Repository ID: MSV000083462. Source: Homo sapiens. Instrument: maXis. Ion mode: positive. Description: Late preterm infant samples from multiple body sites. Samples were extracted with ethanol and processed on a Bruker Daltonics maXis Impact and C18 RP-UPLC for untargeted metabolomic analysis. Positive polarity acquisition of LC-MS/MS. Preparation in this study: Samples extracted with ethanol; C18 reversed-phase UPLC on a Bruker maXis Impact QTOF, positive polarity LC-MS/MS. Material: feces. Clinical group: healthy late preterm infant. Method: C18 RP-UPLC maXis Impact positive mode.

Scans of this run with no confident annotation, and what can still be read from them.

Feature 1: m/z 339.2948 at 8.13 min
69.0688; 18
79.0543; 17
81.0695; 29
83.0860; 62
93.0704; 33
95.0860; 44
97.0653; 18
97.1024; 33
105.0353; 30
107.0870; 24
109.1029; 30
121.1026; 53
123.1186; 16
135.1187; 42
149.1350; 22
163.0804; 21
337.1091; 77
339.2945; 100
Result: Small ions: 135.1187 C10H15+, 123.1186 C9H15+, 121.1026 C9H13+, 109.1029 C8H13+, 107.0870 C8H11+, 97.1024 C7H13+, 95.0860 C7H11+, 93.0704 C7H9+, 83.0860 C6H11+, 69.0688 C5H9+.

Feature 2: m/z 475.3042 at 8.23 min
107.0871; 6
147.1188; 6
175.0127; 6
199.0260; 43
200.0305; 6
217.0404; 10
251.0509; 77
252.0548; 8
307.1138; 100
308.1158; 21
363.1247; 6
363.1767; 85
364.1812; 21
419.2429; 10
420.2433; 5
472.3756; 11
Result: Mass differences fit C4H8 to 419.2429. Small ions: 107.0871 C8H11+.

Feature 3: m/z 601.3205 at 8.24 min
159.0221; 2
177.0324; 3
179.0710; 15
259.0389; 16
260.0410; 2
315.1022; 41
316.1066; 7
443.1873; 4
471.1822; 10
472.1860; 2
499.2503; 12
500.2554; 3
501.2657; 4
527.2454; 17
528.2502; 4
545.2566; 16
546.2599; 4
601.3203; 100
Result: Ranked ion formulas (unconfirmed): C37H45O7+ 0.09. Mass differences fit C4H8 to 545.2566.

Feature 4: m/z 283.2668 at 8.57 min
69.0691; 44 [C5H9+]
79.0549; 24 [C6H7+]
81.0698; 41 [C6H9+]
83.0854; 86 [C6H11+]
93.0708; 71 [C7H9+ (C11H26O2 lost)]
95.0863; 84 [C7H11+ (C11H24O2 lost)]
97.0645; 31 [C6H9O+ (C12H26O lost)]
97.1015; 63 [C7H13+ (C11H22O2 lost)]
107.0863; 69 [C8H11+ (C10H24O2 lost)]
109.1029; 45 [C8H13+ (C10H22O2 lost)]
111.0811; 26 [C7H11O+ (C11H24O lost)]
121.1031; 98
123.1191; 21
125.0973; 30 [C8H13O+ (C10H22O lost)]
135.1182; 100 [C10H15+ (C8H20O2 lost)]
139.1136; 41 [C9H15O+ (C9H20O lost)]
149.1346; 64
163.1497; 29
Result: Ion C18H35O2+, likely [M+H]+ of C18H34O2; structure open.

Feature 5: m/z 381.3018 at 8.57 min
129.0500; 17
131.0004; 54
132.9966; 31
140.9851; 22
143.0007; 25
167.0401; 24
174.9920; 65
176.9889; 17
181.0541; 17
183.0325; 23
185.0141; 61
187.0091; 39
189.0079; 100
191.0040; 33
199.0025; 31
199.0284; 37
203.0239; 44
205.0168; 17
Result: Ion formula C21H42NaO4+; adduct and structure open. Another ion of the same compound would help confirm this. Much of the strong signal is not assigned to this ion.

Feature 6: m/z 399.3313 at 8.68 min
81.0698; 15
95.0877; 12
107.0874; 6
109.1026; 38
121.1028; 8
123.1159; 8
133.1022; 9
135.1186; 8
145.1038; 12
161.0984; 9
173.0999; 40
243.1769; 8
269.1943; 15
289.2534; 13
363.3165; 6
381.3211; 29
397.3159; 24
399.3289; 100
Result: Ion formula C27H43O2+; adduct and structure open. This scan alone may not settle the call.

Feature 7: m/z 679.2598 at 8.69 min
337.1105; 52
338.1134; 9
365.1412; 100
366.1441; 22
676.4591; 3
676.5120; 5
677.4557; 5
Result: Ranked ion formulas (unconfirmed): C33H43O15+ 0.35.

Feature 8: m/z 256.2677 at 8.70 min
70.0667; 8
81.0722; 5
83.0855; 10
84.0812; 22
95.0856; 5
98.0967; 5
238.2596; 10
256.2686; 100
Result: Small ions: 70.0667 C4H8N+.

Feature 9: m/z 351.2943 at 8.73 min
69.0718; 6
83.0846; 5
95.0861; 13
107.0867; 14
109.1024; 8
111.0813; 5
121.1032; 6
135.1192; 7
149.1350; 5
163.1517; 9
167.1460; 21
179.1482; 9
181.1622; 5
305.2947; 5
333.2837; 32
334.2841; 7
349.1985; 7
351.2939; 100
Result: Ion formula C22H39O3+; adduct and structure open. This scan alone may not settle the call.

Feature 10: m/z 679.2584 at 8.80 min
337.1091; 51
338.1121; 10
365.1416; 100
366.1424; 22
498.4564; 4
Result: Ranked ion formulas (unconfirmed): C33H43O15+ 0.26; C31H44NaO15+ 0.12.

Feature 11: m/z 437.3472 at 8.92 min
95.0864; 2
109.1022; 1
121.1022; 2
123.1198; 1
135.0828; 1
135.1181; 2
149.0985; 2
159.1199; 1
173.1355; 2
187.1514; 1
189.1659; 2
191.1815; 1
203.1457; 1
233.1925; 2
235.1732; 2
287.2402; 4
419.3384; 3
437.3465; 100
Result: Ion formula C30H45O2+; adduct and structure open. This scan alone may not settle the call.

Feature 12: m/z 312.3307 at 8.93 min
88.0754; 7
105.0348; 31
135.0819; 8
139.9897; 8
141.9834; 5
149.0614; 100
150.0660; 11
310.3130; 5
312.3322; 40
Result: Ion formula C20H42NO+; adduct and structure open. This scan alone may not settle the call. Much of the strong signal is not assigned to this ion.

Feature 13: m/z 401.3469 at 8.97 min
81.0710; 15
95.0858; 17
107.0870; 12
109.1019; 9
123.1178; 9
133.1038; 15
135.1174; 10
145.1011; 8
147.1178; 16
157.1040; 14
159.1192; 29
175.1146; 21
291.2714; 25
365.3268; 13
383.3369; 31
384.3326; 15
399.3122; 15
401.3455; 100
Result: Ion formula C27H45O2+; adduct and structure open. This scan alone may not settle the call.

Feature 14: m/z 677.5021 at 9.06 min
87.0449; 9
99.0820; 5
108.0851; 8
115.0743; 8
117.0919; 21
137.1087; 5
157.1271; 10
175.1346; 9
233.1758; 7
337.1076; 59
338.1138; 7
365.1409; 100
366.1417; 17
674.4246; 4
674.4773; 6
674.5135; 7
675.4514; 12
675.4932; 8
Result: Best ion formula, uncertain: C37H70N2NaO7+. This scan alone may not settle the call.

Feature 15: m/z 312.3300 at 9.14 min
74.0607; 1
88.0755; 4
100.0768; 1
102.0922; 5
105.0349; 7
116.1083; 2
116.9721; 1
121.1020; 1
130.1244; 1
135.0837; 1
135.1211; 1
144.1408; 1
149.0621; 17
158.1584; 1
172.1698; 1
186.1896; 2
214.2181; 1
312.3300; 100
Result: Ion C20H42NO+, likely [M+H]+ of C20H41NO; structure open.
